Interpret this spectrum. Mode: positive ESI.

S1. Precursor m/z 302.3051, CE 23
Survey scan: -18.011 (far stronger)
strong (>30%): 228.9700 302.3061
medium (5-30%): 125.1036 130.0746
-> The ion is C18H40NO2+. Retention 0.2 min.

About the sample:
Organism or sample type: Homo sapiens
Acquired on: Thermo Orbitrap Exploris 240
Sample metadata: treatment: HCMV infection (TB40/E-GFP); time: 24 hours post infection; material: cultured fibroblast cells; strain: HFF-hTERT fibroblasts; sample source: Primary human fibroblast cells (HFF); chromatography: Reversed phase; Phenomenex Kinetex C18 (100 x 2.1mm,2.6um)
Title: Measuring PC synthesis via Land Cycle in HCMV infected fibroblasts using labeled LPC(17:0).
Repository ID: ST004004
